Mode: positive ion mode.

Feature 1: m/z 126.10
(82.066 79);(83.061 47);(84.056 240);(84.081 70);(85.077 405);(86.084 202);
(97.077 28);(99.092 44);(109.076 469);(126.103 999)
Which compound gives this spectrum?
Unassigned. Observed at 11.8 min.

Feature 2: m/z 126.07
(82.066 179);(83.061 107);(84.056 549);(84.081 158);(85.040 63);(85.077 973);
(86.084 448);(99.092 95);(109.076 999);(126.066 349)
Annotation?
No annotation. Observed at 11.8 min.

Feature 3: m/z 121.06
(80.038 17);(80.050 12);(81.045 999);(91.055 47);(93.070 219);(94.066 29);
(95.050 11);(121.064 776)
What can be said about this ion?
No annotation. Observed at 11.8 min.

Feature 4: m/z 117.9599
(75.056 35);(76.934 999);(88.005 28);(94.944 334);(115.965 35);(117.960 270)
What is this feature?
Likely inorganic or metal-containing ion. A better scan would help confirm this. Confidence 0.76. Observed at 11.8 min.

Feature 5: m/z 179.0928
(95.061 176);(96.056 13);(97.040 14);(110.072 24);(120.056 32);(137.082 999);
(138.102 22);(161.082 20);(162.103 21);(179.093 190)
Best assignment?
Fragments with one fitting formula: 95.061 C5H7N2+. Observed at 11.8 min.

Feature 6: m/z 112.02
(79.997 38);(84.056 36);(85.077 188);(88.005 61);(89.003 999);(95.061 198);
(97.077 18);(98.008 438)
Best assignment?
No confident match or formula. Observed at 11.8 min.

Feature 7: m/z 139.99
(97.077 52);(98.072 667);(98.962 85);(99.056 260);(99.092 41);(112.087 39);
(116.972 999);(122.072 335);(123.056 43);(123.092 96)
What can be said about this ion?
Likely inorganic or metal-containing ion. A better scan would help confirm this. Confidence 0.68. Observed at 11.8 min.

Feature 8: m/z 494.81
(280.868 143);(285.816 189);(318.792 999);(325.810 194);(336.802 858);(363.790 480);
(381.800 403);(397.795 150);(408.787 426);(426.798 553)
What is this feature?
Likely inorganic or metal-containing ion. Confidence 0.80. Observed at 11.8 min.

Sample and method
Mass spectrometer: Q Exactive
Sample: dose: 10 nM; run type: standard; material: mixture of 137 standard compounds; method: Q Exactive
Project: 137 Standarts QE No Background
